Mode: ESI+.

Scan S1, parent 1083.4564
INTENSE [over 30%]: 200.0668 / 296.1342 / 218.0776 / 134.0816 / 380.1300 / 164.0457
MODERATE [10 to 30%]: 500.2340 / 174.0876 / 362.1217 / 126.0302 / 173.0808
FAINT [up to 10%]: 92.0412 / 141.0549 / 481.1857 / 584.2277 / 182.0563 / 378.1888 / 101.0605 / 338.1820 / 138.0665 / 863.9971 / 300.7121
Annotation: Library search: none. No confident formula. Low-mass fragments fit 174.0876 C6H12N3O3+, 134.0816 C5H12NO3+. Observed at 354 s.

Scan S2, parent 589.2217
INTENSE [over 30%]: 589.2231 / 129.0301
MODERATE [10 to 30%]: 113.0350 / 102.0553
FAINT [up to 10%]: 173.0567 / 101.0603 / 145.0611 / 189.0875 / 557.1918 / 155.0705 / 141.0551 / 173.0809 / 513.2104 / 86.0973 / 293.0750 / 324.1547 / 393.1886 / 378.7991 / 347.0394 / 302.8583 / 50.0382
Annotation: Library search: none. No confident formula. Low-mass fragments fit 145.0611 C5H9N2O3+, 113.0350 C4H5N2O2+, 102.0553 C4H8NO2+, 86.0973 C5H12N+. Observed at 367 s.

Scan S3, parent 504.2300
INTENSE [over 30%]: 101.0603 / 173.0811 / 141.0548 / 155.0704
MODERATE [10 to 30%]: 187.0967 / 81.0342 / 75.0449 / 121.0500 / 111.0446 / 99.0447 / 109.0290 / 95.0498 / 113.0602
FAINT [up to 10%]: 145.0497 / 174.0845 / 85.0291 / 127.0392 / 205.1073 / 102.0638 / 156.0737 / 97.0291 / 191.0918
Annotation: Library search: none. No confident formula. Low-mass fragments fit 85.0291 C4H5O2+, 75.0449 C3H7O2+. Observed at 346 s.

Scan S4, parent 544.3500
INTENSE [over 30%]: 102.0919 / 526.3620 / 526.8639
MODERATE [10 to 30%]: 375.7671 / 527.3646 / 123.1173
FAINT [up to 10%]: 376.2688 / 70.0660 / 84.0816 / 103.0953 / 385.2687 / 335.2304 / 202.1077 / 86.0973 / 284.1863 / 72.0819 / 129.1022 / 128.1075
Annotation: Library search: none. No confident formula. Low-mass fragments fit 123.1173 C9H15+, 84.0816 C5H10N+, 70.0660 C4H8N+. Observed at 383 s.

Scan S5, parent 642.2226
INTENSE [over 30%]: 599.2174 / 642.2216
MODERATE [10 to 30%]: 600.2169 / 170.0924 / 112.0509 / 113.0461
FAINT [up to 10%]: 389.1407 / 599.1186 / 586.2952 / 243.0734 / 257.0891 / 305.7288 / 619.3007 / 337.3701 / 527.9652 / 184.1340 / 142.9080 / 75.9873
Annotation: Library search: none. No confident formula. Losses from the precursor: C2H2O to 600.2169, HNCO to 599.2174. Observed at 354 s.

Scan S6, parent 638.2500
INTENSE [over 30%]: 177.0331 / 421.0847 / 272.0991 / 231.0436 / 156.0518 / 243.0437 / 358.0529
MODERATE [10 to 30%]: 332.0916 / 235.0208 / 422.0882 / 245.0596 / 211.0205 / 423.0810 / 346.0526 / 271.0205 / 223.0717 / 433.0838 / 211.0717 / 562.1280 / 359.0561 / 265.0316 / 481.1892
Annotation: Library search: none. No confident formula. Observed at 359 s.

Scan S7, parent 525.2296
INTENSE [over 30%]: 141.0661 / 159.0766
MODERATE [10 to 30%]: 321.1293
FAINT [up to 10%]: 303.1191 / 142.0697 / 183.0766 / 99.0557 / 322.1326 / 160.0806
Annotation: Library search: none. No confident formula. Low-mass fragments fit 159.0766 C6H11N2O3+, 141.0661 C6H9N2O2+. Observed at 343 s.

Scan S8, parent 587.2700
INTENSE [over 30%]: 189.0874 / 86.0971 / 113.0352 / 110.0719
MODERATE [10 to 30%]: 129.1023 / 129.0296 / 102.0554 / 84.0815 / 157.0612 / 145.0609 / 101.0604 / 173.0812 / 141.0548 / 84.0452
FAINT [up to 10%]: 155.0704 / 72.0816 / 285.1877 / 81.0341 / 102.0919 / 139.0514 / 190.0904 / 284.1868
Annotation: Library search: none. No confident formula. Low-mass fragments fit 157.0612 C6H9N2O3+, 145.0609 C5H9N2O3+, 102.0554 C4H8NO2+, 86.0971 C5H12N+, 84.0815 C5H10N+, 84.0452 C4H6NO+, 72.0816 C4H10N+. Observed at 376 s.

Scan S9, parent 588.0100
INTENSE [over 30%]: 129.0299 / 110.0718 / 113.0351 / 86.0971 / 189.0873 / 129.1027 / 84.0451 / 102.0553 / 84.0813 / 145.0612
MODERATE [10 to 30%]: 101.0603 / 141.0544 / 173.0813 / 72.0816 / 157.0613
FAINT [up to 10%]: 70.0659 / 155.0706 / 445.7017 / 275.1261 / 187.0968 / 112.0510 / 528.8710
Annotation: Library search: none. No confident formula. Low-mass fragments fit 157.0613 C6H9N2O3+, 145.0612 C5H9N2O3+, 102.0553 C4H8NO2+, 86.0971 C5H12N+, 84.0813 C5H10N+, 84.0451 C4H6NO+, 72.0816 C4H10N+, 70.0659 C4H8N+. Observed at 382 s.

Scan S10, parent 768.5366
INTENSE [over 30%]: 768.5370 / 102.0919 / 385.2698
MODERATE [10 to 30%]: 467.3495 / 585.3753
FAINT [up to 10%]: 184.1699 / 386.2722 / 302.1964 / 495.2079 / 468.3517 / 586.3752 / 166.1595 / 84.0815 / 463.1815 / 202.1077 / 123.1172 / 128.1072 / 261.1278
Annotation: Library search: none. No confident formula. Low-mass fragments fit 166.1595 C11H20N+, 84.0815 C5H10N+. Observed at 377 s.

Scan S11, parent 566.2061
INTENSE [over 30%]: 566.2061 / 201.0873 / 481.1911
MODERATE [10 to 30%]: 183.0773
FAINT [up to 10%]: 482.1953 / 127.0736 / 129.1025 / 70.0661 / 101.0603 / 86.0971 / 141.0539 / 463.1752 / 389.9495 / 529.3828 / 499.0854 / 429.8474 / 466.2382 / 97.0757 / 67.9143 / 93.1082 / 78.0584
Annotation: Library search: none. No confident formula. Low-mass fragments fit 86.0971 C5H12N+, 70.0661 C4H8N+. Observed at 375 s.

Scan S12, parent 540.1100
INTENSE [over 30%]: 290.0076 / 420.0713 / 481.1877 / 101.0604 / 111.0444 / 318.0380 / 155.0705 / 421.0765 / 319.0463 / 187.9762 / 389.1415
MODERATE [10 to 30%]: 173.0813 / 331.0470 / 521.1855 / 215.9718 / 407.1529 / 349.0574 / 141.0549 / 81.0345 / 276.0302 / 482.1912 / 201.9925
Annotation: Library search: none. No confident formula. Low-mass fragments fit 81.0345 C5H5O+. Observed at 352 s.

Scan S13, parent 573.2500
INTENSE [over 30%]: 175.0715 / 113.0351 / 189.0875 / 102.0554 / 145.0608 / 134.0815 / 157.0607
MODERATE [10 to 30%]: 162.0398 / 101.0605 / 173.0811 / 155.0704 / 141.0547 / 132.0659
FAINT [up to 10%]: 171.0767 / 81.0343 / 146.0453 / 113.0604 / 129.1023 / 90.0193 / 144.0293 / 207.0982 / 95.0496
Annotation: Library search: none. Candidate ion formulas, none certain: C22H41N2O15+ (score 0.10, explains 100%). Low-mass fragments fit 145.0608 C5H9N2O3+, 134.0815 C5H12NO3+, 132.0659 C5H10NO3+, 102.0554 C4H8NO2+. Observed at 352 s.

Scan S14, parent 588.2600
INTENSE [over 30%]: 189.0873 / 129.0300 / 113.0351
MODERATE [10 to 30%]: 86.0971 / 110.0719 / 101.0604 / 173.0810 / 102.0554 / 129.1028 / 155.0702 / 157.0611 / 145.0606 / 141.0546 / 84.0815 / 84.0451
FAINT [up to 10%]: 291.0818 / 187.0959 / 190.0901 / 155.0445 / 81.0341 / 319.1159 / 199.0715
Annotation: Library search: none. No confident formula. Low-mass fragments fit 157.0611 C6H9N2O3+, 145.0606 C5H9N2O3+, 102.0554 C4H8NO2+, 86.0971 C5H12N+, 84.0815 C5H10N+, 84.0451 C4H6NO+. Observed at 373 s.

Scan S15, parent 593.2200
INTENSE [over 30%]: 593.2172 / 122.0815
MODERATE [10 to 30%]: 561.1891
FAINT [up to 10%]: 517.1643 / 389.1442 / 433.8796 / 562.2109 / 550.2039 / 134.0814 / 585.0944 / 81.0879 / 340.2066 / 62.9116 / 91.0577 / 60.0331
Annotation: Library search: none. No confident formula. Low-mass fragments fit 134.0814 C5H12NO3+, 122.0815 C4H12NO3+. Observed at 371 s.

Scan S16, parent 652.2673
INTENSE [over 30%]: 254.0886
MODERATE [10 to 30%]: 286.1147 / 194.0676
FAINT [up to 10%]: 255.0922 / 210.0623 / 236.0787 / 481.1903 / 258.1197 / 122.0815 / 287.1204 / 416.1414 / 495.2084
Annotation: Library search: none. No confident formula. Observed at 364 s.

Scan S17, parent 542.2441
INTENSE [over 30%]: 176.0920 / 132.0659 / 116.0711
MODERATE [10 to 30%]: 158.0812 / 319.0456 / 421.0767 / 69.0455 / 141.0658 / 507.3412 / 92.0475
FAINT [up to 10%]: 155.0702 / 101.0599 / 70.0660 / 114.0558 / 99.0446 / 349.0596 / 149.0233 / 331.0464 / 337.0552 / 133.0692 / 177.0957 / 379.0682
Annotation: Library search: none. No confident formula. Low-mass fragments fit 132.0659 C5H10NO3+, 116.0711 C5H10NO2+, 70.0660 C4H8N+, 69.0455 C3H5N2+. Observed at 366 s.

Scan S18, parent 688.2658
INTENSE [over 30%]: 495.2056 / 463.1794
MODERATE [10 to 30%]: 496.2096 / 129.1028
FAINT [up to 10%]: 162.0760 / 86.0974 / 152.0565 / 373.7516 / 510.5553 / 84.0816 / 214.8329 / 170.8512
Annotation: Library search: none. No confident formula. Low-mass fragments fit 86.0974 C5H12N+, 84.0816 C5H10N+. Observed at 370 s.

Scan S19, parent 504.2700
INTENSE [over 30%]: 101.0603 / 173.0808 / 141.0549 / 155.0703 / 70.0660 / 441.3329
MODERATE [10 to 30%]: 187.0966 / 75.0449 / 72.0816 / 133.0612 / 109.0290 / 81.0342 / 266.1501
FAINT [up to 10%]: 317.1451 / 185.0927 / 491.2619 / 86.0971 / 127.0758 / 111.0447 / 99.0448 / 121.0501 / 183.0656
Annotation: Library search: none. No confident formula. Low-mass fragments fit 86.0971 C5H12N+, 75.0449 C3H7O2+, 72.0816 C4H10N+, 70.0660 C4H8N+. Observed at 372 s.

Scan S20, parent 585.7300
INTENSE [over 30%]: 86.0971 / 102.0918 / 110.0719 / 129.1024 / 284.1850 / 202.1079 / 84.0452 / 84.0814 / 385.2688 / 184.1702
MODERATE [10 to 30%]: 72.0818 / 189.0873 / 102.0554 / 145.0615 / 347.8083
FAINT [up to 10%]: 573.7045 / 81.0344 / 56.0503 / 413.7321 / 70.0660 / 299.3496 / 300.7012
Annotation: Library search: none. No confident formula. Low-mass fragments fit 102.0554 C4H8NO2+, 86.0971 C5H12N+, 84.0814 C5H10N+, 84.0452 C4H6NO+, 81.0344 C5H5O+, 72.0818 C4H10N+, 70.0660 C4H8N+, 56.0503 C3H6N+. Observed at 384 s.

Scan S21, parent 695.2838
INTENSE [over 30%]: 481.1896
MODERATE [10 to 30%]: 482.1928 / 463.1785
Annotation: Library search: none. Candidate ion formulas, none certain: C41H43O10+ (score 0.24, explains 95%). Observed at 355 s.

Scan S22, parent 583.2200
INTENSE [over 30%]: 583.2195 [C32H31N4O7+ (precursor)] / 551.1954 [C31H27N4O6+] / 102.0920 [C5H12NO+]
MODERATE [10 to 30%]: 407.1531 / 526.3620 / 552.1979
FAINT [up to 10%]: 565.2123 [C32H29N4O6+] / 526.8646 / 86.0973 [C5H12N+] / 424.2397 / 527.3656 / 84.0817 [C5H10N+] / 202.1082 [C9H16NO4+] / 190.9928 / 69.0706 [C5H9+]
Annotation: Ion formula probably C32H31N4O7+. (p = 0.54). Observed at 383 s.
Candidates for C32H30N4O7 [M+H]+, with the chance of each: COC(=O)c1c(-c2cc(OC)c(OC)c(OC)c2)c2ccnc(OCc3ccccn3)c2c(=O)n1Cc1ccnc(C)c1, p=36% | COC(=O)c1c(-c2cc(OC)c(OC)c(OC)c2)c2ccc(OCc3ccccn3)nc2c(=O)n1Cc1ccnc(C)c1, p=3% | not listed, p=61%

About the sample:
Species: Nostoc punctiforme
MS platform: Q Exactive
Preparation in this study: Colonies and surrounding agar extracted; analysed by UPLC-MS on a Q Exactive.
Genotype: pks2 knockout
Extract: colony and surrounding agar
Strain: ATCC 29133 (PCC 73102)
Data set: Nostoc punctiforme ATCC 29133
